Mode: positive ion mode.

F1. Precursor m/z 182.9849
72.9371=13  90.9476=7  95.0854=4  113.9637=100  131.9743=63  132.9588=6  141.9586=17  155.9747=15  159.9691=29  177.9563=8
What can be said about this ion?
Likely inorganic or metal-containing ion. Elutes at 0.1 min.

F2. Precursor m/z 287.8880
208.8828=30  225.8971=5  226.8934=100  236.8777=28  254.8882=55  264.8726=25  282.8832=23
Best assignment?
Likely inorganic or metal-containing ion. Elutes at 0.1 min.

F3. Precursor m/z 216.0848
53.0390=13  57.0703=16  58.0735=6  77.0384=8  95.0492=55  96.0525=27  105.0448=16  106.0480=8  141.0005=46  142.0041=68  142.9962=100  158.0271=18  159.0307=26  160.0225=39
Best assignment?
Mass differences fit C4H8 to 160.0225. By mass alone: 105.0448 C6H5N2+, 95.0492 C6H7O+, 77.0384 C6H5+, 57.0703 C4H9+, 53.0390 C4H5+. Elutes at 0.2 min.

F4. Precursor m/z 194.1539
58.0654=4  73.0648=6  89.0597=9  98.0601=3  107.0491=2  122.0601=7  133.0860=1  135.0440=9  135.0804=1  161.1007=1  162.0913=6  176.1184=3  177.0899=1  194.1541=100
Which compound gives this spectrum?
Tentative composition C12H20NO+. The call may need more than this one scan. Elutes at 0.5 min.

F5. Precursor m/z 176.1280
58.0655=3  73.0648=19(C4H9O+ (C4H9NO2 lost))  84.0808=16(C5H10N+ (C3H8O3 lost))  116.1070=100(C6H14NO+ (C2H4O2 lost))  117.1105=3  132.1020=4  144.0656=5  144.1020=13(C7H14NO2+ (CH4O lost))  176.1284=31(C8H18NO3+ precursor)
What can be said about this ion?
[M+H]+ of C8H17NO3; best candidate, uncertain: 3-(1-methoxypropan-2-ylamino)butanoic acid, COCC(C)NC(C)CC(=O)O. Elutes at 0.6 min.
Candidates for C8H17NO3 [M+H]+, with the chance of each: 0.62 3-(1-methoxypropan-2-ylamino)butanoic acid, COCC(C)NC(C)CC(=O)O; 0.38 none of these

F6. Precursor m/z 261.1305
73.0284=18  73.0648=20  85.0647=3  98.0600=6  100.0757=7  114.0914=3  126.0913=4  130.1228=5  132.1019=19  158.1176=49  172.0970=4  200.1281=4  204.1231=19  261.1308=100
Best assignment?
By mass alone: 158.1176 C8H16NO2+, 132.1019 C6H14NO2+, 130.1228 C7H16NO+, 126.0913 C7H12NO+, 114.0914 C6H12NO+, 100.0757 C5H10NO+, 98.0600 C5H8NO+, 85.0647 C5H9O+, 73.0648 C4H9O+. Elutes at 0.6 min.

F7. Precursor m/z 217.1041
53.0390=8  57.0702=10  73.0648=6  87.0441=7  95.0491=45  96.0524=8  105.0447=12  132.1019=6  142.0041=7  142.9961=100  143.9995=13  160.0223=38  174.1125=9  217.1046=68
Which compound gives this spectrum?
By mass alone: 105.0447 C6H5N2+, 73.0648 C4H9O+, 57.0702 C4H9+, 53.0390 C4H5+. Elutes at 0.7 min.

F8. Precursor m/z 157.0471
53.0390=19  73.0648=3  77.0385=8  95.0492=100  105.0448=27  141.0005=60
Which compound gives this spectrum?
By mass alone: 105.0448 C6H5N2+. Elutes at 0.8 min.

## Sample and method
Organism or sample type: Aspergillus sp.
MS platform: LTQ Orbitrap XL
Study design: Aspergillus sp. MEXU 27854, a marine-facultative fungus from sandy intertidal soil, was studied for its secondary metabolites and biosynthetic gene clusters. Crude extract and isolated pure compounds were analysed by LC-MS/MS and molecular networking, together with genome mining.
Genome: JAGMTT000000000
Strain: MEXU 27854
Title: Acapulco Bay Aspergillus sp ACA9 for publication
MassIVE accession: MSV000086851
